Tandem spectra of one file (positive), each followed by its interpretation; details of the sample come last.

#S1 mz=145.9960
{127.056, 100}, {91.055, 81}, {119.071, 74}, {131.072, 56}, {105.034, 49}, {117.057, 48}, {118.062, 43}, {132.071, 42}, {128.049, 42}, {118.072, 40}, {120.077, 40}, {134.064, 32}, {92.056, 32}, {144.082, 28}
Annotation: Unassigned. Eluted at 201 s.

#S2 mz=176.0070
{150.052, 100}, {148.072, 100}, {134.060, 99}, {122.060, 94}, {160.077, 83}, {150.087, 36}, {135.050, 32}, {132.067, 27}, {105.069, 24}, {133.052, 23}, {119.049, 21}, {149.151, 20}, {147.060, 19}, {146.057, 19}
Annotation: No confident match or formula. Eluted at 201 s.

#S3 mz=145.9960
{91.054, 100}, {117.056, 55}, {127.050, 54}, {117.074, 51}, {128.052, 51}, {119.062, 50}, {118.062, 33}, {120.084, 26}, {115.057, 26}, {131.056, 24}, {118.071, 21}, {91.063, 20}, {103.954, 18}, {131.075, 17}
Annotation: Not annotated. Eluted at 201 s.

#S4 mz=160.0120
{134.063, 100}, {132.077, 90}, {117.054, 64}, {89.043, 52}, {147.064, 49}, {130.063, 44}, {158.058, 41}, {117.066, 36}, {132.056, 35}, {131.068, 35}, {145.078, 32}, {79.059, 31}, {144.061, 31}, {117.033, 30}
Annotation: Not annotated. Eluted at 203 s.

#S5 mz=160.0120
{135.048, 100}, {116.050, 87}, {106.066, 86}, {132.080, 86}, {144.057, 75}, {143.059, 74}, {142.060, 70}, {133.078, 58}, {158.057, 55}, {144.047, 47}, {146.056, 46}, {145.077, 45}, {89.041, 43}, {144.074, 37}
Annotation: Unknown. Eluted at 203 s.

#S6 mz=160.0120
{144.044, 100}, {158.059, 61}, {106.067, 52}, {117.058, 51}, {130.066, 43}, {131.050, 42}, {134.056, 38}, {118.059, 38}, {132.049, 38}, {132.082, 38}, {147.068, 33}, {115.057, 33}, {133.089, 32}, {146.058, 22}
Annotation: Not annotated. Eluted at 203 s.

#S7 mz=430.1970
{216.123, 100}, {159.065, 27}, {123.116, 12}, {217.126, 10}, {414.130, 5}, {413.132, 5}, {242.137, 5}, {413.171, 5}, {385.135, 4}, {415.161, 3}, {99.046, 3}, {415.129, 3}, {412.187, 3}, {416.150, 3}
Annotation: Candidate ion formulas, none certain: C22H28N3O6+, score 0.40. Eluted at 206 s.

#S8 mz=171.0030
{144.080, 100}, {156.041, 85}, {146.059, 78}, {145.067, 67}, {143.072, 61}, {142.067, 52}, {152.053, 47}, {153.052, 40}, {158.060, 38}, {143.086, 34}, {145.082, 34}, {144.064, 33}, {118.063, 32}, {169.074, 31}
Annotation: Unknown. Eluted at 208 s.

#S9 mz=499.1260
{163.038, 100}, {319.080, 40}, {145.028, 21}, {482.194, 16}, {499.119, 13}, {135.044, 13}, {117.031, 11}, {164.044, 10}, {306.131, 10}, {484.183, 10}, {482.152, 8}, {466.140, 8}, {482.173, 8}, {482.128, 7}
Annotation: Composition C25H23O11+; not identified further. Eluted at 209 s.

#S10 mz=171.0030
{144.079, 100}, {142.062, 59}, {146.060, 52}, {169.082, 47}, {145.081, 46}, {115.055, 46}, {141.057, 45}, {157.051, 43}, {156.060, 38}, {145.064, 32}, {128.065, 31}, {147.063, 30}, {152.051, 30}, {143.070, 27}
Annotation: Not annotated. Eluted at 209 s.

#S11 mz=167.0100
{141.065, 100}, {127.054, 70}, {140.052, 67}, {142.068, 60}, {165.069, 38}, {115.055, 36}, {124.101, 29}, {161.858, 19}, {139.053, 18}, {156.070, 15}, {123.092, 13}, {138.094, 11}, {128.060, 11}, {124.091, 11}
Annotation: Unknown. Eluted at 209 s.

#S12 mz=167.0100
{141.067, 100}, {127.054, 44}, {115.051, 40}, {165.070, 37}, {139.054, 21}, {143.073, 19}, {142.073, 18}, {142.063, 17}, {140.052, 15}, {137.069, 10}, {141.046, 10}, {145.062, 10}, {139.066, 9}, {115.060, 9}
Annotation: Unassigned. Eluted at 210 s.

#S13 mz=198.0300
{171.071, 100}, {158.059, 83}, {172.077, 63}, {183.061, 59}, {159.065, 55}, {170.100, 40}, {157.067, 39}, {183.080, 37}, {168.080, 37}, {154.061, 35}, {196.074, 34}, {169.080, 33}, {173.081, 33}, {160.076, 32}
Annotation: Unknown. Eluted at 210 s.

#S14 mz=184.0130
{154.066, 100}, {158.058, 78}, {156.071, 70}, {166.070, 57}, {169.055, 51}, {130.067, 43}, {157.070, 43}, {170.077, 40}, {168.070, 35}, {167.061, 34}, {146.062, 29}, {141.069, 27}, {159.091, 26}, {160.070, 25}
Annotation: Unassigned. Eluted at 211 s.

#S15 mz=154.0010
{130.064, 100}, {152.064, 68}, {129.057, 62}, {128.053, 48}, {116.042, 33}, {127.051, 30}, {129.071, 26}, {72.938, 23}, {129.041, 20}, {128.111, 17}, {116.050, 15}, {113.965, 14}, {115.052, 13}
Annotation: Not annotated. Eluted at 213 s.

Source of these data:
Organism or sample type: Lecanicillium psalliotae
Acquired on: Xevo TQ MS
Strain: H35
Medium: coffee
Data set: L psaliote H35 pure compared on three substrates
